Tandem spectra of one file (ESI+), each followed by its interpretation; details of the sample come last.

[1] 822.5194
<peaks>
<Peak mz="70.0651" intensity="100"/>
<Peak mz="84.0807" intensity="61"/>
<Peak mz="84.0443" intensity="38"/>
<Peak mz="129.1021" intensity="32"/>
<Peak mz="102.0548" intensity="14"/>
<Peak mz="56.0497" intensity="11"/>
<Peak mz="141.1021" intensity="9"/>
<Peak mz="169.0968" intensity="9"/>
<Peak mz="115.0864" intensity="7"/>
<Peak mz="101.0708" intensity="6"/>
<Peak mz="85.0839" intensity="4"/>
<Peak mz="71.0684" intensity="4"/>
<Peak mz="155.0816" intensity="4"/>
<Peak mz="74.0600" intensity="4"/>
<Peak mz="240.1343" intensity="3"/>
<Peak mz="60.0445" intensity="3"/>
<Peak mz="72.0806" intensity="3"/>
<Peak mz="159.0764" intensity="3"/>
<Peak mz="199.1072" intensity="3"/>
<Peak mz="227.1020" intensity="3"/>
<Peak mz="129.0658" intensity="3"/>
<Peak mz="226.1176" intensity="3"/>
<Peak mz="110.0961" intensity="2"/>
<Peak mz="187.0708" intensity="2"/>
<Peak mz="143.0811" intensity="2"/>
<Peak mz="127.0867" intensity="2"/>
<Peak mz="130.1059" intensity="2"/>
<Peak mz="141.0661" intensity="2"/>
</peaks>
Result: By mass alone: 169.0968 C8H13N2O2+, 141.1021 C7H13N2O+, 115.0864 C5H11N2O+, 102.0548 C4H8NO2+, 101.0708 C4H9N2O+, 84.0807 C5H10N+, 84.0443 C4H6NO+, 70.0651 C4H8N+, 56.0497 C3H6N+. Often a marker: 84.0807 (lysine or pipecolate immonium), 84.0443 (glutamate or glutamine fragment), 70.0651 (proline immonium); isomers are possible. Eluted at 3.8 min.

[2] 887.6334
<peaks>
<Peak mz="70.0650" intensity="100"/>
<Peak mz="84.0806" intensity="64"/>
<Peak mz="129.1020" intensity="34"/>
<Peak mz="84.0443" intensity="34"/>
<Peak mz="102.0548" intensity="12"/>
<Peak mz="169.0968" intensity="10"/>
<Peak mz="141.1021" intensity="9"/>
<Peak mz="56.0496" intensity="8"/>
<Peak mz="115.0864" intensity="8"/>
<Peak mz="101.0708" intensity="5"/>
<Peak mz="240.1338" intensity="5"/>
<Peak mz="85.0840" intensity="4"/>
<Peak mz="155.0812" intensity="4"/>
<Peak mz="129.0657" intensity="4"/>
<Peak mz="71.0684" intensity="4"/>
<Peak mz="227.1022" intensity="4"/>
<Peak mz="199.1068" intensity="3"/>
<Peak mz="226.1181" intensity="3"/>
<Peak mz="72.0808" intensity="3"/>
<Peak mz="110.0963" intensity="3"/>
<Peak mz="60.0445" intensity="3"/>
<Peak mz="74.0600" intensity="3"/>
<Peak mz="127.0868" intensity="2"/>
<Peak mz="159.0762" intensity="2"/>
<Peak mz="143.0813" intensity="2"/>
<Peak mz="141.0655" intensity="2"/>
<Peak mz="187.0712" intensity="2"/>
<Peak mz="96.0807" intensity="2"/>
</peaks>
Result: By mass alone: 169.0968 C8H13N2O2+, 141.1021 C7H13N2O+, 115.0864 C5H11N2O+, 102.0548 C4H8NO2+, 101.0708 C4H9N2O+, 84.0806 C5H10N+, 84.0443 C4H6NO+, 70.0650 C4H8N+, 56.0496 C3H6N+. Often a marker: 84.0806 (lysine or pipecolate immonium), 84.0443 (glutamate or glutamine fragment), 70.0650 (proline immonium); isomers are possible. Eluted at 3.7 min.

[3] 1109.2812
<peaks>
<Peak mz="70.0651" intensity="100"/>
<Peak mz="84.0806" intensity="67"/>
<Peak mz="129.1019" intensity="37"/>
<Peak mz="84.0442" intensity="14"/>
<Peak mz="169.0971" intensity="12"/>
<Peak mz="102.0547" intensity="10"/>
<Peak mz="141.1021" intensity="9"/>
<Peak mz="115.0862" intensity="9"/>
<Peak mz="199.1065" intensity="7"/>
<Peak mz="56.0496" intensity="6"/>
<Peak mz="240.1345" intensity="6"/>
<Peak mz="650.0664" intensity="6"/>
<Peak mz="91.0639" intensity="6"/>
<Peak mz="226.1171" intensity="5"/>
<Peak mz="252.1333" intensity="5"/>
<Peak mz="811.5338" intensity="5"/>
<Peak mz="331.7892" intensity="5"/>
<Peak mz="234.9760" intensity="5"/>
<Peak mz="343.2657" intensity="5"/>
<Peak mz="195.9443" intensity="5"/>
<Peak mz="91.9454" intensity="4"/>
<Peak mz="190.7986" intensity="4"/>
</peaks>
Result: By mass alone: 169.0971 C8H13N2O2+, 141.1021 C7H13N2O+, 115.0862 C5H11N2O+, 102.0547 C4H8NO2+, 84.0806 C5H10N+, 84.0442 C4H6NO+, 70.0651 C4H8N+, 56.0496 C3H6N+. Often a marker: 84.0806 (lysine or pipecolate immonium), 70.0651 (proline immonium); isomers are possible. Eluted at 3.8 min.

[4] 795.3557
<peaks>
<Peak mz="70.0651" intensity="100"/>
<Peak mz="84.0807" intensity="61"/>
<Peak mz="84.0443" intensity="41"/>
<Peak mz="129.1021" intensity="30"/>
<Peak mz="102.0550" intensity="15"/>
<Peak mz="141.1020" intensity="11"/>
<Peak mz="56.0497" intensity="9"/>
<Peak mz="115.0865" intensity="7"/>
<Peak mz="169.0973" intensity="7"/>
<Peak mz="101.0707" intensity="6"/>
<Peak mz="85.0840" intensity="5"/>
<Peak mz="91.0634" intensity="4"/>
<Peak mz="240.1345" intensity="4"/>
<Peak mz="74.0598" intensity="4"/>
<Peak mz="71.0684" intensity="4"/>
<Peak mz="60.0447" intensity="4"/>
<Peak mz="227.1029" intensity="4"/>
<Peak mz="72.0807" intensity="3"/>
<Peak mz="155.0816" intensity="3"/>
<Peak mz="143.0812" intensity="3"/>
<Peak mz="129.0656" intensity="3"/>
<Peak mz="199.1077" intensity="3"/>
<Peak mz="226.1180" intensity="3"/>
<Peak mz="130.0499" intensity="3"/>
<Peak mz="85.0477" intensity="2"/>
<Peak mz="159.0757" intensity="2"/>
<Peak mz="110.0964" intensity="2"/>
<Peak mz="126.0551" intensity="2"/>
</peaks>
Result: By mass alone: 169.0973 C8H13N2O2+, 141.1020 C7H13N2O+, 115.0865 C5H11N2O+, 102.0550 C4H8NO2+, 101.0707 C4H9N2O+, 84.0807 C5H10N+, 84.0443 C4H6NO+, 70.0651 C4H8N+, 56.0497 C3H6N+. Often a marker: 84.0807 (lysine or pipecolate immonium), 84.0443 (glutamate or glutamine fragment), 70.0651 (proline immonium); isomers are possible. Eluted at 3.8 min.

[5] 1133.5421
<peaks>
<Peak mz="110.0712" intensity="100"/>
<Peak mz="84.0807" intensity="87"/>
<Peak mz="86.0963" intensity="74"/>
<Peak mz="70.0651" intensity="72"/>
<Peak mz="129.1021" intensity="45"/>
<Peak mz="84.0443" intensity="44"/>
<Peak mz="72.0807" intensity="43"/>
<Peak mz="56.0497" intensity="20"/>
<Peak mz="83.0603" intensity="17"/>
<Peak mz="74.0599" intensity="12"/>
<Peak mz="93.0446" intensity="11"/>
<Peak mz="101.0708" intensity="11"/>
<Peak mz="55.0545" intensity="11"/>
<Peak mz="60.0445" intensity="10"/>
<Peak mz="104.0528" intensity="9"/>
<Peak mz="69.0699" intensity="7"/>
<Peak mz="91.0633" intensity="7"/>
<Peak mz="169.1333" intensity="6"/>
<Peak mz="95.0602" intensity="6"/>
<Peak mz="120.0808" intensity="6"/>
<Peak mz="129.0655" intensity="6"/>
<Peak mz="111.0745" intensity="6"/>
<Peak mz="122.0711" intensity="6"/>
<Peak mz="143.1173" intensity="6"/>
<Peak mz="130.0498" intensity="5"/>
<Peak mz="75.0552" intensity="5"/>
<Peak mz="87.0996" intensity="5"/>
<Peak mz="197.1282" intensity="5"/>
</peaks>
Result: By mass alone: 169.1333 C9H17N2O+, 143.1173 C7H15N2O+, 130.0498 C5H8NO3+, 129.0655 C5H9N2O2+, 122.0711 C6H8N3+, 110.0712 C5H8N3+, 101.0708 C4H9N2O+, 95.0602 C5H7N2+, 93.0446 C5H5N2+, 86.0963 C5H12N+, 84.0807 C5H10N+, 84.0443 C4H6NO+, 83.0603 C4H7N2+, 75.0552 C2H7N2O+, 74.0599 C3H8NO+, 72.0807 C4H10N+, 70.0651 C4H8N+, 69.0699 C5H9+, 60.0445 C2H6NO+, 56.0497 C3H6N+, 55.0545 C4H7+. Often a marker: 110.0712 (histidine immonium), 86.0963 (leucine or isoleucine immonium), 84.0807 (lysine or pipecolate immonium); isomers are possible. Eluted at 4.2 min.

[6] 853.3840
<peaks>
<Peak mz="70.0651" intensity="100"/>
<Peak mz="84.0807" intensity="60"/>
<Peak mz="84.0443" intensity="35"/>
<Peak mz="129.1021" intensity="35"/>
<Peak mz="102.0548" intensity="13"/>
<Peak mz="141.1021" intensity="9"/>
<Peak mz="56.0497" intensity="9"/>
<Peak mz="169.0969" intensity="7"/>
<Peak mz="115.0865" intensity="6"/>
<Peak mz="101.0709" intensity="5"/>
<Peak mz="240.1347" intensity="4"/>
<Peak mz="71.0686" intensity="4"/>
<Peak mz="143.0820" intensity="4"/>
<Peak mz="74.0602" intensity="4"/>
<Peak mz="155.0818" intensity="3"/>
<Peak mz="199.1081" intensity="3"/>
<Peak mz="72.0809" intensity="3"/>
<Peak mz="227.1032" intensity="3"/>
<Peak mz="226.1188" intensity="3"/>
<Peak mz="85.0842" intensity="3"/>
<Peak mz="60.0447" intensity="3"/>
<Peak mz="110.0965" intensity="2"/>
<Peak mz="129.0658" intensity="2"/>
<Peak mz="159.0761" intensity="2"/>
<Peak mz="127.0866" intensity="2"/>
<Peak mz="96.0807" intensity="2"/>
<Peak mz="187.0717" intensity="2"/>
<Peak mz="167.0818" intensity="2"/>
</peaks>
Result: By mass alone: 169.0969 C8H13N2O2+, 141.1021 C7H13N2O+, 115.0865 C5H11N2O+, 102.0548 C4H8NO2+, 101.0709 C4H9N2O+, 84.0807 C5H10N+, 84.0443 C4H6NO+, 70.0651 C4H8N+, 56.0497 C3H6N+. Often a marker: 84.0807 (lysine or pipecolate immonium), 84.0443 (glutamate or glutamine fragment), 70.0651 (proline immonium); isomers are possible. Eluted at 3.8 min.

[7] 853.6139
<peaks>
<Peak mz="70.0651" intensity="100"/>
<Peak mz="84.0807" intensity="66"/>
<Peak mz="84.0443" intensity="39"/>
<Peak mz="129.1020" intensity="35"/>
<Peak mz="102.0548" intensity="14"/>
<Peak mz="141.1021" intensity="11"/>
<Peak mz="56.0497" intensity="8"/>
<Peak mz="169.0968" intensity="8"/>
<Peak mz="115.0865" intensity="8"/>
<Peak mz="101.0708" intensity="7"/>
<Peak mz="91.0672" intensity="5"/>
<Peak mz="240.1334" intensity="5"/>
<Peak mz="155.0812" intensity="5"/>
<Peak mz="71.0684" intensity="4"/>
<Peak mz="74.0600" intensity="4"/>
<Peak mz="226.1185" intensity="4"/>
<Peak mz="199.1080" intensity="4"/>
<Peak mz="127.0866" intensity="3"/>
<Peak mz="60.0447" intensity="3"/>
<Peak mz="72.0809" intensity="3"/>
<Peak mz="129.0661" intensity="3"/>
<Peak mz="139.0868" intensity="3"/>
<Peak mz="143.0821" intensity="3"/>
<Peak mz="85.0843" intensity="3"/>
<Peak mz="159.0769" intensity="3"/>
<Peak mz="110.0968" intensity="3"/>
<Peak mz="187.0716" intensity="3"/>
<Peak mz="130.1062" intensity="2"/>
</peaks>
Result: By mass alone: 169.0968 C8H13N2O2+, 141.1021 C7H13N2O+, 115.0865 C5H11N2O+, 102.0548 C4H8NO2+, 101.0708 C4H9N2O+, 84.0807 C5H10N+, 84.0443 C4H6NO+, 70.0651 C4H8N+, 56.0497 C3H6N+. Often a marker: 84.0807 (lysine or pipecolate immonium), 84.0443 (glutamate or glutamine fragment), 70.0651 (proline immonium); isomers are possible. Eluted at 3.8 min.

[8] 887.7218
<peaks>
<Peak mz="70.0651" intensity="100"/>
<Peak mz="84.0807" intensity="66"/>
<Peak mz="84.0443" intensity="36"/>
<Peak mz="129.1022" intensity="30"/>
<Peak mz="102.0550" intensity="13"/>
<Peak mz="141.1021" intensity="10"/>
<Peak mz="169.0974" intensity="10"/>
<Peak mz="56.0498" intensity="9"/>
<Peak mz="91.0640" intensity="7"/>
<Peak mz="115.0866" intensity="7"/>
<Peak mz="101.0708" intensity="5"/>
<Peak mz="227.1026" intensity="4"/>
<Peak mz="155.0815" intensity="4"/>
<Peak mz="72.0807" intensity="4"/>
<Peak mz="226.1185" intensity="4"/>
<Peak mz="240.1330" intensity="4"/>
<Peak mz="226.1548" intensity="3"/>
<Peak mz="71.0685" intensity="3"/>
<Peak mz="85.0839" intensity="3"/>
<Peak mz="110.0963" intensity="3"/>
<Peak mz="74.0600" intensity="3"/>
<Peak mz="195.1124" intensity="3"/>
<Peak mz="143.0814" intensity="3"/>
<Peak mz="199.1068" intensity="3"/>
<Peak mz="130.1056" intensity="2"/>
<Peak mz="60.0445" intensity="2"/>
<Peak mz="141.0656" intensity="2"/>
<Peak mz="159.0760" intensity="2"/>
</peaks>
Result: By mass alone: 169.0974 C8H13N2O2+, 141.1021 C7H13N2O+, 115.0866 C5H11N2O+, 102.0550 C4H8NO2+, 101.0708 C4H9N2O+, 84.0807 C5H10N+, 84.0443 C4H6NO+, 70.0651 C4H8N+, 56.0498 C3H6N+. Often a marker: 84.0807 (lysine or pipecolate immonium), 84.0443 (glutamate or glutamine fragment), 70.0651 (proline immonium); isomers are possible. Eluted at 3.8 min.

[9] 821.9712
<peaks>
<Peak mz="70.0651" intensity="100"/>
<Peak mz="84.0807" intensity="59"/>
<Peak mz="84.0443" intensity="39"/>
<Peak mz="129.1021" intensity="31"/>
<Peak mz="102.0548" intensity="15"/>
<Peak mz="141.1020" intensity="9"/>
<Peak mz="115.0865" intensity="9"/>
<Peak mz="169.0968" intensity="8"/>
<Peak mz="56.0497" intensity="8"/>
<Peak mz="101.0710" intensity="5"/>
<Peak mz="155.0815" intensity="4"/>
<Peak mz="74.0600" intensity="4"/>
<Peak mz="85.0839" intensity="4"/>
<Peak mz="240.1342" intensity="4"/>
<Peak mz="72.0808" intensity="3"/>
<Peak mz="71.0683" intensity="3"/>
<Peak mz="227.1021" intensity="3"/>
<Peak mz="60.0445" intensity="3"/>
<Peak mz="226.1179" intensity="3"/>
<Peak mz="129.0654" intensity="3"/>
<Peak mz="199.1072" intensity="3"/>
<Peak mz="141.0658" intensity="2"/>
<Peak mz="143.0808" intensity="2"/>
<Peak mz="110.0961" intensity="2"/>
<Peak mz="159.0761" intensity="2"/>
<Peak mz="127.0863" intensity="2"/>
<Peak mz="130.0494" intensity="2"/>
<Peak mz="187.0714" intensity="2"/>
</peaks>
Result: By mass alone: 169.0968 C8H13N2O2+, 141.1020 C7H13N2O+, 115.0865 C5H11N2O+, 102.0548 C4H8NO2+, 101.0710 C4H9N2O+, 84.0807 C5H10N+, 84.0443 C4H6NO+, 70.0651 C4H8N+, 56.0497 C3H6N+. Often a marker: 84.0807 (lysine or pipecolate immonium), 84.0443 (glutamate or glutamine fragment), 70.0651 (proline immonium); isomers are possible. Eluted at 3.8 min.

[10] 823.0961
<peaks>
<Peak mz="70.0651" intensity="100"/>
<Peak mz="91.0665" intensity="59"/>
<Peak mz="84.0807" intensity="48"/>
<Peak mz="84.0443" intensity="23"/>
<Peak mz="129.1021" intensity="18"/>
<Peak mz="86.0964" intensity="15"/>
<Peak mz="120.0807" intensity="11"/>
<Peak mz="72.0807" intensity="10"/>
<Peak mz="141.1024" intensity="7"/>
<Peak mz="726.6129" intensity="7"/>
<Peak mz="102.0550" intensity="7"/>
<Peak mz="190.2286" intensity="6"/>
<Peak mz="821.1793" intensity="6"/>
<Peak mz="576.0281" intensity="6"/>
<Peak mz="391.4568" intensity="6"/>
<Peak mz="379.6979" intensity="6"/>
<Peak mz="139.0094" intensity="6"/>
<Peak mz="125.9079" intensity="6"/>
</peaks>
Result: By mass alone: 141.1024 C7H13N2O+, 102.0550 C4H8NO2+, 86.0964 C5H12N+, 84.0807 C5H10N+, 84.0443 C4H6NO+, 72.0807 C4H10N+, 70.0651 C4H8N+. Often a marker: 86.0964 (leucine or isoleucine immonium), 84.0807 (lysine or pipecolate immonium), 84.0443 (glutamate or glutamine fragment); isomers are possible. Eluted at 4.3 min.

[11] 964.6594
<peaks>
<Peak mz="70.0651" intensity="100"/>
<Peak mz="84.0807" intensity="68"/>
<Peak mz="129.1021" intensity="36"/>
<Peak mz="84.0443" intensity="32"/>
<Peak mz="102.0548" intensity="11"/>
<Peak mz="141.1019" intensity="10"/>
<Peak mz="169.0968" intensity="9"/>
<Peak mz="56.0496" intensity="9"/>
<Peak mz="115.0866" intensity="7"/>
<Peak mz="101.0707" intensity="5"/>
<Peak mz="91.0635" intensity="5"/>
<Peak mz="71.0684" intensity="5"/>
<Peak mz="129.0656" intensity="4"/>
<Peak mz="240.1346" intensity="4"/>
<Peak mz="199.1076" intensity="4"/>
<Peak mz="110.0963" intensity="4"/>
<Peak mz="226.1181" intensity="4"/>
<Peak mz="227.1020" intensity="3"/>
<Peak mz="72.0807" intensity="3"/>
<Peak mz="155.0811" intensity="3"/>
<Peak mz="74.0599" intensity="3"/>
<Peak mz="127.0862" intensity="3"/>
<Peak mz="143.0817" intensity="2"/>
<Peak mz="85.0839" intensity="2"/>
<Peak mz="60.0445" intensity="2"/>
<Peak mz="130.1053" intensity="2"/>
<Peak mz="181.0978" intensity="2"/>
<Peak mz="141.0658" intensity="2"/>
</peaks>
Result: By mass alone: 169.0968 C8H13N2O2+, 141.1019 C7H13N2O+, 115.0866 C5H11N2O+, 102.0548 C4H8NO2+, 84.0807 C5H10N+, 84.0443 C4H6NO+, 70.0651 C4H8N+, 56.0496 C3H6N+. Often a marker: 84.0807 (lysine or pipecolate immonium), 84.0443 (glutamate or glutamine fragment), 70.0651 (proline immonium); isomers are possible. Eluted at 3.8 min.

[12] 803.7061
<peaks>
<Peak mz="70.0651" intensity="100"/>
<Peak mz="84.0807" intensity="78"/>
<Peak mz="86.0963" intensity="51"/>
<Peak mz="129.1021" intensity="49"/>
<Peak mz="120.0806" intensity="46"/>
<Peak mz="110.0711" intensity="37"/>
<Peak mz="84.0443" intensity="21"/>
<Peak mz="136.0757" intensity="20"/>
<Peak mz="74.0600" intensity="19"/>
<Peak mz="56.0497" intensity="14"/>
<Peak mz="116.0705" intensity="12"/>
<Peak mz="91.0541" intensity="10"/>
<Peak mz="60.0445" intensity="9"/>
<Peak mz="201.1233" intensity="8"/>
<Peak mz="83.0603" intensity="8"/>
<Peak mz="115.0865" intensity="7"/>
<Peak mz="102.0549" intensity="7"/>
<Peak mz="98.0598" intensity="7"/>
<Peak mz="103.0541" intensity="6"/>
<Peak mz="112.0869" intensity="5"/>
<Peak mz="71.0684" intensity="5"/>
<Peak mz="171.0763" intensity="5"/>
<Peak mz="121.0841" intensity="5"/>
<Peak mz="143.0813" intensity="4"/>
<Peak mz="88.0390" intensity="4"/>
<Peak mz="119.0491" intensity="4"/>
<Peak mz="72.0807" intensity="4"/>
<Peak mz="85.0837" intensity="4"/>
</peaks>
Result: By mass alone: 136.0757 C8H10NO+, 116.0705 C5H10NO2+, 115.0865 C5H11N2O+, 112.0869 C5H10N3+, 110.0711 C5H8N3+, 103.0541 C8H7+, 102.0549 C4H8NO2+, 98.0598 C5H8NO+, 91.0541 C7H7+, 86.0963 C5H12N+, 84.0807 C5H10N+, 84.0443 C4H6NO+, 83.0603 C4H7N2+, 74.0600 C3H8NO+, 70.0651 C4H8N+, 60.0445 C2H6NO+, 56.0497 C3H6N+. Often a marker: 136.0757 (tyrosine immonium), 110.0711 (histidine immonium), 86.0963 (leucine or isoleucine immonium); isomers are possible. Eluted at 4.2 min.

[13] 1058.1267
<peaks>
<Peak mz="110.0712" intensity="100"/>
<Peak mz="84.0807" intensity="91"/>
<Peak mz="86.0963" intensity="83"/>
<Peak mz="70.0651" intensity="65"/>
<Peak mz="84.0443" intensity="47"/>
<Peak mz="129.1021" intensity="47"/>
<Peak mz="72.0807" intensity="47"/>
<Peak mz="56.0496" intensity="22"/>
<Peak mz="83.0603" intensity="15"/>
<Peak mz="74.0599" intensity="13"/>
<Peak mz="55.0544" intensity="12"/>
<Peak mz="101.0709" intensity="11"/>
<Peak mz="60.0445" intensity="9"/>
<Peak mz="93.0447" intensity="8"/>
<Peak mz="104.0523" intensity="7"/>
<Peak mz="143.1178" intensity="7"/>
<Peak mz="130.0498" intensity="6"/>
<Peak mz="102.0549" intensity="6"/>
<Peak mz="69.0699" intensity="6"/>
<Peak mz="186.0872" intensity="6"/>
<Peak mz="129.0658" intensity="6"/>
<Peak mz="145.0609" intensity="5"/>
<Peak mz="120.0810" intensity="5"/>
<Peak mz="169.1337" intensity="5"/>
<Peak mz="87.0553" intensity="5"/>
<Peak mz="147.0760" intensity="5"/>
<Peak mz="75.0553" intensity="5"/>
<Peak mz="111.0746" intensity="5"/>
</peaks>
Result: By mass alone: 169.1337 C9H17N2O+, 147.0760 C5H11N2O3+, 145.0609 C5H9N2O3+, 143.1178 C7H15N2O+, 130.0498 C5H8NO3+, 129.0658 C5H9N2O2+, 110.0712 C5H8N3+, 102.0549 C4H8NO2+, 101.0709 C4H9N2O+, 93.0447 C5H5N2+, 87.0553 C3H7N2O+, 86.0963 C5H12N+, 84.0807 C5H10N+, 84.0443 C4H6NO+, 83.0603 C4H7N2+, 75.0553 C2H7N2O+, 74.0599 C3H8NO+, 72.0807 C4H10N+, 70.0651 C4H8N+, 69.0699 C5H9+, 60.0445 C2H6NO+, 56.0496 C3H6N+, 55.0544 C4H7+. Often a marker: 110.0712 (histidine immonium), 86.0963 (leucine or isoleucine immonium), 84.0807 (lysine or pipecolate immonium); isomers are possible. Eluted at 4.1 min.

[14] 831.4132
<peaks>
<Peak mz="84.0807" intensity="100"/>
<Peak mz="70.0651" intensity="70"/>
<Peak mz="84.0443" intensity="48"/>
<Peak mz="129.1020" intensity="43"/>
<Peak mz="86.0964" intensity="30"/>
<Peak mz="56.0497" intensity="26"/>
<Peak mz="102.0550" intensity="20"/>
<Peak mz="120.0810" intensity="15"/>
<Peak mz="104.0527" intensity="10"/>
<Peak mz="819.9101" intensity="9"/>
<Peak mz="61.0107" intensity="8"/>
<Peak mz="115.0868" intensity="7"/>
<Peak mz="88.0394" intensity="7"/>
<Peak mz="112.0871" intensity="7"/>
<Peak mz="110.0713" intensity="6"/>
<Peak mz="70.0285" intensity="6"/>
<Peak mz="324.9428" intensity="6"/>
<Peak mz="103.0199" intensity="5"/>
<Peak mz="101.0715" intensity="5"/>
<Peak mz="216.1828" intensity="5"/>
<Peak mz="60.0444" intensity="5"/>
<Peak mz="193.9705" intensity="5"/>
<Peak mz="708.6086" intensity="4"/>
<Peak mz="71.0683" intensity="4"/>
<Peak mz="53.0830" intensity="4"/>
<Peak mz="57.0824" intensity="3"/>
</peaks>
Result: By mass alone: 115.0868 C5H11N2O+, 112.0871 C5H10N3+, 110.0713 C5H8N3+, 102.0550 C4H8NO2+, 88.0394 C3H6NO2+, 86.0964 C5H12N+, 84.0807 C5H10N+, 84.0443 C4H6NO+, 70.0651 C4H8N+, 70.0285 C3H4NO+, 56.0497 C3H6N+. Often a marker: 86.0964 (leucine or isoleucine immonium), 84.0807 (lysine or pipecolate immonium), 84.0443 (glutamate or glutamine fragment); isomers are possible. Eluted at 4.1 min.

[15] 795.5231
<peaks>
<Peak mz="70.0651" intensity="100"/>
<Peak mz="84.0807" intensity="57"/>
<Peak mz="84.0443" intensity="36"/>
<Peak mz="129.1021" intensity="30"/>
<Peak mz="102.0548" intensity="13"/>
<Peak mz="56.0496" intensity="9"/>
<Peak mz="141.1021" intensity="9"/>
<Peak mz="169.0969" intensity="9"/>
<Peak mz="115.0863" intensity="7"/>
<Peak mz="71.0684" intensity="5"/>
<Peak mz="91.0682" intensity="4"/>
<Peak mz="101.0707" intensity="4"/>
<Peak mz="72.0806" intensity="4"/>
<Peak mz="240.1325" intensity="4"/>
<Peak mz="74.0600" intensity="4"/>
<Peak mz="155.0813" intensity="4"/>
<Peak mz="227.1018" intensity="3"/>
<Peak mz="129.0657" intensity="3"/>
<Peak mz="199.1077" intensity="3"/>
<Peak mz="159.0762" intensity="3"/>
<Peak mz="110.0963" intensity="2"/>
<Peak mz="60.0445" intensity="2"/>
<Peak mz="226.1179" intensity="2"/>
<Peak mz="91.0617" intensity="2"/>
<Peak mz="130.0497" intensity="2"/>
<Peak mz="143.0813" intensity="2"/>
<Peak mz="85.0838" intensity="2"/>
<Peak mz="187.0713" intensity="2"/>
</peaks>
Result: By mass alone: 169.0969 C8H13N2O2+, 141.1021 C7H13N2O+, 115.0863 C5H11N2O+, 102.0548 C4H8NO2+, 84.0807 C5H10N+, 84.0443 C4H6NO+, 70.0651 C4H8N+, 56.0496 C3H6N+. Often a marker: 84.0807 (lysine or pipecolate immonium), 84.0443 (glutamate or glutamine fragment), 70.0651 (proline immonium); isomers are possible. Eluted at 3.8 min.

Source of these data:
Organism or sample type: Mus musculus
Acquired on: Q Exactive
Extract: 70% methanol
Material: feces
Genotype: Baat knockout
Study: BAAT knockout mouse metabolome
Repository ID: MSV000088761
